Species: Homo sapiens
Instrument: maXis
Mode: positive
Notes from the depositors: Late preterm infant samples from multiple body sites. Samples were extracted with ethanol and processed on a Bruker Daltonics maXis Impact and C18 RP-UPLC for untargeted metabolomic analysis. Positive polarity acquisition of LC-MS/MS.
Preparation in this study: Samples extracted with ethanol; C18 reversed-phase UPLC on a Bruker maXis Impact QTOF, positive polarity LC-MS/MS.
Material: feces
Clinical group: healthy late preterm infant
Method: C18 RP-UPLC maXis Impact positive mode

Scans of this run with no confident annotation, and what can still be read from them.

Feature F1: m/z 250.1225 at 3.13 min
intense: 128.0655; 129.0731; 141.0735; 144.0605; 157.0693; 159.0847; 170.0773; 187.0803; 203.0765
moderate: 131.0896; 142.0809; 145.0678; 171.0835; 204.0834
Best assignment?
Ranked ion formulas (unconfirmed): C9H20N3O3S+ (91% of fragment height). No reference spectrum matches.

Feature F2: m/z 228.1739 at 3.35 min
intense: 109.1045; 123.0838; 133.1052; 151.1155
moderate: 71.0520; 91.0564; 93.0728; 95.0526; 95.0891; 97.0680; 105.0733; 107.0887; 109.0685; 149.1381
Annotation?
No confident formula. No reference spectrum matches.

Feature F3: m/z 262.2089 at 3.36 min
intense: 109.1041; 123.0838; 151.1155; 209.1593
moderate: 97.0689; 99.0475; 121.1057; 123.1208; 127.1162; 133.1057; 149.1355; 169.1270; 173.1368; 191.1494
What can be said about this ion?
No confident formula. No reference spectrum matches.

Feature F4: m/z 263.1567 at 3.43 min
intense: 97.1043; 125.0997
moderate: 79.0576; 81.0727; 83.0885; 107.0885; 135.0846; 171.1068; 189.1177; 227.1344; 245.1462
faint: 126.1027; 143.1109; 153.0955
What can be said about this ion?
Mass differences fit H2O to 245.1462, 2 H2O to 227.1344. No confident formula. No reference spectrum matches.

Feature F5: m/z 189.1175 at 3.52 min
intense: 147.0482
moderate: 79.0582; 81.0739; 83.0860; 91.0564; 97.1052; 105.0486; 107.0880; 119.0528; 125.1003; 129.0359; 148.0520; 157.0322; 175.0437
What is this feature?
Mass differences fit CH2O2 + H2O to 125.1003. Low-mass fragments fit 83.0860 C6H11+. No confident formula. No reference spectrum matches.

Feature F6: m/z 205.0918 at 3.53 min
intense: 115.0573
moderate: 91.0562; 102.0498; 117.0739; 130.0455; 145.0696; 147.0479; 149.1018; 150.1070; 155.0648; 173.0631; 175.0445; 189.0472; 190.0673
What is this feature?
Mass differences fit C2H4O2 to 145.0696. Ranked ion formulas (unconfirmed): C9H17O3S+ (65% of fragment height). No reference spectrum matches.

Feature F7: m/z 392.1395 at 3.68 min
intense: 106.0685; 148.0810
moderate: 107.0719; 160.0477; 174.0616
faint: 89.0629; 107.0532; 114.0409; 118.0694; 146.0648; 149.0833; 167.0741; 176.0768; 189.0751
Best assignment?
No confident formula. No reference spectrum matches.

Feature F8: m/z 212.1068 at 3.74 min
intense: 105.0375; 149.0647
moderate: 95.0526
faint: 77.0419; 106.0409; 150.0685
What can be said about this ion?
Ranked ion formulas (unconfirmed): C6H18N3O3S+ (89% of fragment height). Top candidate: [M+H]+ of C6H17N3O3S. Under C6H18N3O3S+: peaks explained: 105.0375 C4H9OS+, 77.0419 C3H9S+. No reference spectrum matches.

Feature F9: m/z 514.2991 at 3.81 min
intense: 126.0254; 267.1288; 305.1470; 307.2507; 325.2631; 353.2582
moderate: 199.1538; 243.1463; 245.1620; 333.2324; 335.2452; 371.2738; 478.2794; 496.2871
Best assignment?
Mass differences fit H2O to 496.2871, 2 H2O to 478.2794. No confident formula. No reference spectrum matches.

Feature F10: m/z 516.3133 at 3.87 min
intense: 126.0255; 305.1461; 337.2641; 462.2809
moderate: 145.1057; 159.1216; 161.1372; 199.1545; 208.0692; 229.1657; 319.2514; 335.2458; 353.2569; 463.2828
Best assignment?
Ion formula probably C26H46NO9+. A better scan would help confirm this. Confidence 0.67.
Assigned peaks: 462.2809: C26H40NO6+

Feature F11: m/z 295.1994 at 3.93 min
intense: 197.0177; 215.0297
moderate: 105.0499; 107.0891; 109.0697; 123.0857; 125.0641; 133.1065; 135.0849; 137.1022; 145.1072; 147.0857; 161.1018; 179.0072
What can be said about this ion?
No confident formula. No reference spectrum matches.

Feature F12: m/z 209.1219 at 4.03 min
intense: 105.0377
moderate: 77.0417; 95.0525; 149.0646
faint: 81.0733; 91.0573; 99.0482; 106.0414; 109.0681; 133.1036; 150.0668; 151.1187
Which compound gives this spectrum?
Ranked ion formulas (unconfirmed): C9H21O3S+ (63% of fragment height). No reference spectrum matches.

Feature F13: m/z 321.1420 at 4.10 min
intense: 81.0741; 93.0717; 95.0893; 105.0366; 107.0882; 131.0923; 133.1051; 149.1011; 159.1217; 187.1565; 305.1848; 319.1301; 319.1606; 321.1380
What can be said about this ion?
Ion formula probably C16H21N2O5+. The call may need more than this one scan. Much of the strong signal is not assigned to this ion.

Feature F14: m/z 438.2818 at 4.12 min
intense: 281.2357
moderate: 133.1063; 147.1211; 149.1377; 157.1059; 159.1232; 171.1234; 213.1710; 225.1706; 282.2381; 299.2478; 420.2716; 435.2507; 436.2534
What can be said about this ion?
Ion formula probably C22H41NNaO6+. Another ion of the same compound would help confirm this.

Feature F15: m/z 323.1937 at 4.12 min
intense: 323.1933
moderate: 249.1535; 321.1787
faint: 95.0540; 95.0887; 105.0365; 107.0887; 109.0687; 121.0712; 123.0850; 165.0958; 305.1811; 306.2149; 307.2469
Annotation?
Mass differences fit H2O to 305.1811. No confident formula. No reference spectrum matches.

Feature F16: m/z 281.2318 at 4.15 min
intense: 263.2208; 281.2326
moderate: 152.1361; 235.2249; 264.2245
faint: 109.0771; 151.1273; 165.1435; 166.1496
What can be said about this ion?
Mass differences fit H2O to 263.2208, CH2O2 to 235.2249. Ranked ion formulas (unconfirmed): C15H29N4O+ (32% of fragment height). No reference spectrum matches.

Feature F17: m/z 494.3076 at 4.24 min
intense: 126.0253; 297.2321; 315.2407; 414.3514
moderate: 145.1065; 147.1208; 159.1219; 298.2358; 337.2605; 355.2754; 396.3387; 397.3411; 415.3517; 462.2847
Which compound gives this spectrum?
Mass differences fit CH4O to 462.2847, SO3 to 414.3514. No confident formula. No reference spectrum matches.

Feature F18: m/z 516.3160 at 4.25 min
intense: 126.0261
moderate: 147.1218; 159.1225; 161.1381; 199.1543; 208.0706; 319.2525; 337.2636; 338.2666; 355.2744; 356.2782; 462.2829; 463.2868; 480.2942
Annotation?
Mass differences fit 2 H2O to 480.2942, 3 H2O to 462.2829. No confident formula. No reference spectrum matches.

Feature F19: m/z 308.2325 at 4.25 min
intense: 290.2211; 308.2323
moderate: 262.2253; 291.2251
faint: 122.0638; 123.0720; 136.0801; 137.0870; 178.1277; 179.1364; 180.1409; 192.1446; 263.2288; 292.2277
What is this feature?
Mass differences fit H2O to 290.2211, CH2O2 to 262.2253. Ranked ion formulas (unconfirmed): C17H30N3O2+ (31% of fragment height). Top candidate: [M+H]+ of C17H29N3O2. Under C17H30N3O2+: assigned ions: 290.2211 C17H28N3O+, 262.2253 C16H28N3+. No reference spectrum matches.

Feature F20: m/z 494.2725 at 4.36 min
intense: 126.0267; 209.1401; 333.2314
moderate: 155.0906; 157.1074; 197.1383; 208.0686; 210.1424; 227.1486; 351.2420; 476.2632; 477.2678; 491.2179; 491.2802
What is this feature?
Mass differences fit H2O to 476.2632. No confident formula. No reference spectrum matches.

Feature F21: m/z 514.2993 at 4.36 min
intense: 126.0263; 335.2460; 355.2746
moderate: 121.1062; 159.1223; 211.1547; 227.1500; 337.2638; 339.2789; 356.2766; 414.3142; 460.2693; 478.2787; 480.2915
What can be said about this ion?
Mass differences fit 2 H2O to 478.2787, 3 H2O to 460.2693. No confident formula. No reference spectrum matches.

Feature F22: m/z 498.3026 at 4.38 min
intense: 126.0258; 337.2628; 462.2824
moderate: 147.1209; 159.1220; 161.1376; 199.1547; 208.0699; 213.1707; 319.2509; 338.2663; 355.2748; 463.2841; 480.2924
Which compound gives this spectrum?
Mass differences fit H2O to 480.2924, 2 H2O to 462.2824. No confident formula. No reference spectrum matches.

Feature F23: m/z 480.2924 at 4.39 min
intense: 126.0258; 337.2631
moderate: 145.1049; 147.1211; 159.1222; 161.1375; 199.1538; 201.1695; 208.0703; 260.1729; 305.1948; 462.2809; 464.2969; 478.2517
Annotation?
Mass differences fit H2O to 462.2809. Ranked ion formulas (unconfirmed): C25H42N3O4S+ (88% of fragment height). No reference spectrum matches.

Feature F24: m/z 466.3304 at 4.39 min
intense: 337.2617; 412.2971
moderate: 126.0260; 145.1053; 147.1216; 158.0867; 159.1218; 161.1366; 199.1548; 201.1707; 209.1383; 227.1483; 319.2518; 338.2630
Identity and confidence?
Mass differences fit 3 H2O to 412.2971. No confident formula. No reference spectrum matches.

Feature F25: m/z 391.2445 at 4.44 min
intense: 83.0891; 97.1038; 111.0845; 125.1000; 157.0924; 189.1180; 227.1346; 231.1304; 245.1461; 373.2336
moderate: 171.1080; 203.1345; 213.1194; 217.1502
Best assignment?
Ion formula probably C21H36NaO5+. Another ion of the same compound would help confirm this. Much of the strong signal is not assigned to this ion.

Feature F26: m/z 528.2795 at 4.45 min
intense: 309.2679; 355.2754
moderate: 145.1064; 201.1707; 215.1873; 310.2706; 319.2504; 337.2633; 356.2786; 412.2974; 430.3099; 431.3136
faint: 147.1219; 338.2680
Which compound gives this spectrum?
Ranked ion formulas (unconfirmed): C30H42NO5S+ (97% of fragment height). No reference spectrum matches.

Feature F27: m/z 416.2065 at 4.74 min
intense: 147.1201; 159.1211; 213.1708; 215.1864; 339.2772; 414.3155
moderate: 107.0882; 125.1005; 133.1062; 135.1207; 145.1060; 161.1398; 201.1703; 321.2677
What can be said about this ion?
Low-mass fragments fit 161.1398 C6H17N4O+. No confident formula. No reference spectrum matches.

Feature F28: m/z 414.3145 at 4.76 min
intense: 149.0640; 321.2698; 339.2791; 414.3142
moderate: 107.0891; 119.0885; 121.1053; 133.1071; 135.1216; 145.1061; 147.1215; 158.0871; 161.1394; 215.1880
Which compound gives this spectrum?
Mass differences fit C2H5NO2 to 339.2791. Low-mass fragments fit 161.1394 C6H17N4O+. No confident formula. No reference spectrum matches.

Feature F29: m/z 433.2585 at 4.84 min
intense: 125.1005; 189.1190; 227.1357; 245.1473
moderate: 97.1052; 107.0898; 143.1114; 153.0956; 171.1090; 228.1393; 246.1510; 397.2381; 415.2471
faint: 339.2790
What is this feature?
Mass differences fit H2O to 415.2471, 2 H2O to 397.2381. No confident formula. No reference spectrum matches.
